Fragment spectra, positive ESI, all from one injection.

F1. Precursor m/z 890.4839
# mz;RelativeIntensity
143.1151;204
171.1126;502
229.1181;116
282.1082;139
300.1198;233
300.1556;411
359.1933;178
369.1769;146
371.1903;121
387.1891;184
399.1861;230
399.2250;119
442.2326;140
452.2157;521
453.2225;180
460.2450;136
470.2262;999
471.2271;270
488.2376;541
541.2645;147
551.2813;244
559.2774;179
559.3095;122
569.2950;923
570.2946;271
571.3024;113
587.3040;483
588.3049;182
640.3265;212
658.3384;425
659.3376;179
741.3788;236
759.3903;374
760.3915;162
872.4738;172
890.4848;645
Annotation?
Precursor loses H2O to 872.4738. Formula: undetermined. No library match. Elutes at 221 s.

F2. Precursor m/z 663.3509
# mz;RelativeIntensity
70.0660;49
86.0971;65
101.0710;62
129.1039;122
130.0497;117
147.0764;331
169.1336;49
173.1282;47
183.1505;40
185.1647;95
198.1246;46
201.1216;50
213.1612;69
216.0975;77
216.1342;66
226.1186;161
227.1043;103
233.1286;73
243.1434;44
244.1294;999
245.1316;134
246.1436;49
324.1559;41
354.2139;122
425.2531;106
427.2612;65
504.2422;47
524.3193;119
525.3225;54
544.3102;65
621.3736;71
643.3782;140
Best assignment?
Small ions: 147.0764 C5H11N2O3+, 130.0497 C5H8NO3+, 101.0710 C4H9N2O+, 86.0971 C5H12N+. Formula: undetermined. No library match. Elutes at 223 s.

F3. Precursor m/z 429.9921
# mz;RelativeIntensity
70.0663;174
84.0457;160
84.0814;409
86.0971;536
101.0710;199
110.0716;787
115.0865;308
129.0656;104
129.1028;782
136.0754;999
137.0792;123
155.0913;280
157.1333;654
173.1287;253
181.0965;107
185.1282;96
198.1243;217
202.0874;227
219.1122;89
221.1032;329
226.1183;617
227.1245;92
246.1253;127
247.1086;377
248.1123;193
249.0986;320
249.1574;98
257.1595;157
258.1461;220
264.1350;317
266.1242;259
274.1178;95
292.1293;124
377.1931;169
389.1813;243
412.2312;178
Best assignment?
Small ions: 173.1287 C8H17N2O2+, 129.1028 C6H13N2O+, 115.0865 C5H11N2O+, 86.0971 C5H12N+, 84.0814 C5H10N+. Commonly read as 86.0971 (leucine or isoleucine immonium), 84.0814 (lysine or pipecolate immonium), though other structures fit. Formula: undetermined. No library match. Elutes at 219 s.

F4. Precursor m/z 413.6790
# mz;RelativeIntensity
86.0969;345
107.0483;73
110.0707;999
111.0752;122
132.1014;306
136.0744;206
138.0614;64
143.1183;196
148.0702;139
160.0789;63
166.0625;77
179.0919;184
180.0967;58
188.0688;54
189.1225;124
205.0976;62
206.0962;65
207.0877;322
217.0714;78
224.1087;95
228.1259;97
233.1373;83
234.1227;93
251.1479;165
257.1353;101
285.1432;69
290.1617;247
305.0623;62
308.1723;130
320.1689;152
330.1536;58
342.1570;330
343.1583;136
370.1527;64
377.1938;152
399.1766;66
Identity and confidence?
Small ions: 143.1183 C7H15N2O+, 110.0707 C5H8N3+, 86.0969 C5H12N+. Commonly read as 110.0707 (histidine immonium), 86.0969 (leucine or isoleucine immonium), though other structures fit. Formula: undetermined. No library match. Elutes at 223 s.

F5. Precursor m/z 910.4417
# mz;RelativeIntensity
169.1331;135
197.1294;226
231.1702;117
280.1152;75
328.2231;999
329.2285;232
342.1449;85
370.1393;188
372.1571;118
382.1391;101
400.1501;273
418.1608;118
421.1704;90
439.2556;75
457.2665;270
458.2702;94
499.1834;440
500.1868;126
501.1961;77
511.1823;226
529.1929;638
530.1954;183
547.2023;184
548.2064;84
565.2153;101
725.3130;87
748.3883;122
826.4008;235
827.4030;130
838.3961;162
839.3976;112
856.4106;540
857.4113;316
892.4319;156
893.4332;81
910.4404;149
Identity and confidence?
Precursor loses H2O to 892.4319, 3 H2O to 856.4106, C6H10O5 to 748.3883. Formula: undetermined. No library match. Elutes at 225 s.

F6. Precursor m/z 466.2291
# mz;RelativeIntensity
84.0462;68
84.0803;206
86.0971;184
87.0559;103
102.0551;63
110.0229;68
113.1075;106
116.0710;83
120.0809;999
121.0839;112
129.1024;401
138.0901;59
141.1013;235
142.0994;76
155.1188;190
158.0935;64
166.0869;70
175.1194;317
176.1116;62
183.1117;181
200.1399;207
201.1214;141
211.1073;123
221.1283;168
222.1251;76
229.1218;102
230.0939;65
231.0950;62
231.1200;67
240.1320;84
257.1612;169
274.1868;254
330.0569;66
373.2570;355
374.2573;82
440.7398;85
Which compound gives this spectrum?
Small ions: 129.1024 C6H13N2O+, 120.0809 C8H10N+, 113.1075 C6H13N2+, 86.0971 C5H12N+, 84.0803 C5H10N+. Commonly read as 120.0809 (phenylalanine immonium), 86.0971 (leucine or isoleucine immonium), 84.0803 (lysine or pipecolate immonium), though other structures fit. Formula: undetermined. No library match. Elutes at 227 s.

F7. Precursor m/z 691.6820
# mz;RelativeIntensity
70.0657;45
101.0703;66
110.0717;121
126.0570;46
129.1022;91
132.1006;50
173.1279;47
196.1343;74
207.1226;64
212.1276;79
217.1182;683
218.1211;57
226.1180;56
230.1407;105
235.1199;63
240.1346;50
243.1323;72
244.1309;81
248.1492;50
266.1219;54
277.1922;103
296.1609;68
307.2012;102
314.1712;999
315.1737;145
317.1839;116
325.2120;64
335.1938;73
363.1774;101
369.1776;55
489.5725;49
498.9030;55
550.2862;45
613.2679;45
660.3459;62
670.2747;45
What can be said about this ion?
Small ions: 129.1022 C6H13N2O+, 101.0703 C4H9N2O+. Formula: undetermined. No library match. Elutes at 229 s.

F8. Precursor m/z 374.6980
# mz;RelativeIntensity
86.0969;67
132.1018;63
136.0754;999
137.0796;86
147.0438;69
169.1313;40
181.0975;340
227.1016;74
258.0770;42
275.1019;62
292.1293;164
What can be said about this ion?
Small ions: 132.1018 C6H14NO2+, 86.0969 C5H12N+. Formula: undetermined. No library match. Elutes at 225 s.

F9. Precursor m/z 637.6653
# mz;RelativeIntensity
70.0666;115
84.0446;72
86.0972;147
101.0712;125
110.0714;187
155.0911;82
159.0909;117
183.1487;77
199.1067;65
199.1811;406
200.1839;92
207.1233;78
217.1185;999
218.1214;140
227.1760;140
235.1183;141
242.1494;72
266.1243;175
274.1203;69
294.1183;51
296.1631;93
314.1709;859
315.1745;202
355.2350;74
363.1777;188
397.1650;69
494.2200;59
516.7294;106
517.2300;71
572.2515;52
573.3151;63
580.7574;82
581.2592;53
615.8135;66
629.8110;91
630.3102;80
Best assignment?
Small ions: 159.0909 C10H11N2+, 110.0714 C5H8N3+, 101.0712 C4H9N2O+, 86.0972 C5H12N+, 84.0446 C4H6NO+. Commonly read as 110.0714 (histidine immonium), though other structures fit. Formula: undetermined. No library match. Elutes at 231 s.

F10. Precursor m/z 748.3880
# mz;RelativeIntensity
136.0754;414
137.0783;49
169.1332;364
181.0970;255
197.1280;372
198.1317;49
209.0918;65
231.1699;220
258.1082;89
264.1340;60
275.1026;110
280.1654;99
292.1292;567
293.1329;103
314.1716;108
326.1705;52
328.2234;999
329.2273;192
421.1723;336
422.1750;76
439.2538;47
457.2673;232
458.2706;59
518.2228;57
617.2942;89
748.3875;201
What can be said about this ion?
Fragment formulas: 197.1280 C10H17N2O2+, 169.1332 C9H17N2O+, 136.0754 C8H10NO+. [M+H]+ of C35H53N7O11; a weak lead is CC(C)CC(NC(=O)C(NC(=O)C1CCCN1C(=O)C(CCC(=O)O)NC(=O)C(CCC(N)=O)NC(=O)C(N)Cc1ccc(O)cc1)C(C)C)C(=O)O or something close to it. Class: Carboxylic acids and derivatives. (p = 0.52). Elutes at 226 s.
Ranked candidates for C35H53N7O11 [M+H]+: CC(C)CC(NC(=O)C(NC(=O)C1CCCN1C(=O)C(CCC(=O)O)NC(=O)C(CCC(N)=O)NC(=O)C(N)Cc1ccc(O)cc1)C(C)C)C(=O)O, p=0.52; not listed, p=0.48

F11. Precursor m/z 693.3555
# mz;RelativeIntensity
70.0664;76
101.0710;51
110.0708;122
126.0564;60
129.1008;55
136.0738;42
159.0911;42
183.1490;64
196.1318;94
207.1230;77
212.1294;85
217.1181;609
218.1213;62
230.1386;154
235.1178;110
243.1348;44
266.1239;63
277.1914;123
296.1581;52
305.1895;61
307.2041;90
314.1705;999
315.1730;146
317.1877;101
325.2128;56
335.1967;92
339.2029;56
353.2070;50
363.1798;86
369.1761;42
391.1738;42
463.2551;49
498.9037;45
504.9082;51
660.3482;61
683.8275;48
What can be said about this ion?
Small ions: 110.0708 C5H8N3+, 101.0710 C4H9N2O+. Formula: undetermined. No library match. Elutes at 230 s.

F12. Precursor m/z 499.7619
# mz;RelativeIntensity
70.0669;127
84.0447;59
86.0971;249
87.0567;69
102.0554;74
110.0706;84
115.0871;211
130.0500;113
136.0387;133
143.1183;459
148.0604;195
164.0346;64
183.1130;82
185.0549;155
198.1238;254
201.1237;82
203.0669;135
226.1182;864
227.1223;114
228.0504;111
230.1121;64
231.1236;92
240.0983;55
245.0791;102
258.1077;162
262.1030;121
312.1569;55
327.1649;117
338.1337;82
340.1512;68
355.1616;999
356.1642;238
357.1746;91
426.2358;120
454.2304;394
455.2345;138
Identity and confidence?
Small ions: 143.1183 C7H15N2O+, 130.0500 C5H8NO3+, 115.0871 C5H11N2O+, 110.0706 C5H8N3+, 86.0971 C5H12N+. Commonly read as 86.0971 (leucine or isoleucine immonium), though other structures fit. Formula: undetermined. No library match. Elutes at 229 s.

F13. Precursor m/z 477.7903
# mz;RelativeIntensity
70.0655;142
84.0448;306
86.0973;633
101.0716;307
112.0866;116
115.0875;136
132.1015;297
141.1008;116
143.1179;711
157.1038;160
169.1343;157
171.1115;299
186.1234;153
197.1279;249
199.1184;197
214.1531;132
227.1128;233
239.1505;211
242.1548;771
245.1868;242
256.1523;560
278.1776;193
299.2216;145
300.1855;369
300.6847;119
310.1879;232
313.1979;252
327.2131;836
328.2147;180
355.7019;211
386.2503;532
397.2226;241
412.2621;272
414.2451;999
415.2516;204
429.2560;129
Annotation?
Small ions: 169.1343 C9H17N2O+, 143.1179 C7H15N2O+, 101.0716 C4H9N2O+, 84.0448 C4H6NO+, 70.0655 C4H8N+. Commonly read as 84.0448 (glutamate or glutamine fragment), though other structures fit. Formula: undetermined. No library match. Elutes at 223 s.

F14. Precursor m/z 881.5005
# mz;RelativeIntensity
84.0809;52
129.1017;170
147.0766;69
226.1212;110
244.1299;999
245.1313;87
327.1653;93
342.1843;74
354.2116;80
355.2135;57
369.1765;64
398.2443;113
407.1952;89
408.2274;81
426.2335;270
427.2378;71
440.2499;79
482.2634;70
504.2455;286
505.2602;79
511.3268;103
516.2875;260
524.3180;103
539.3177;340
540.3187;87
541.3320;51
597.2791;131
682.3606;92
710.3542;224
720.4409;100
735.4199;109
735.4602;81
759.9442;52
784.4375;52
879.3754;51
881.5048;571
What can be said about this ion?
Small ions: 147.0766 C5H11N2O3+, 84.0809 C5H10N+. Formula: undetermined. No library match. Elutes at 231 s.

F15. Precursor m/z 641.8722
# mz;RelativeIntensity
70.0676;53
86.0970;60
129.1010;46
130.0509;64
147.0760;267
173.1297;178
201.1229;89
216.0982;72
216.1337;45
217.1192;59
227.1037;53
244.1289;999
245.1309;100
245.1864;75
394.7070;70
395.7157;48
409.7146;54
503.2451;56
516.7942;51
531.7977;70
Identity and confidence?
Small ions: 147.0760 C5H11N2O3+, 86.0970 C5H12N+. Formula: undetermined. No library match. Elutes at 222 s.

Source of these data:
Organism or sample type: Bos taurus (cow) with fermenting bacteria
MS platform: maXis
Material: milk with yogurt culture
Method: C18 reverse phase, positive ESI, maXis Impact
Extract: ethanol-water (19:1)
Brand: homemade (Horizon milk+Kroger yogurt)
Dataset: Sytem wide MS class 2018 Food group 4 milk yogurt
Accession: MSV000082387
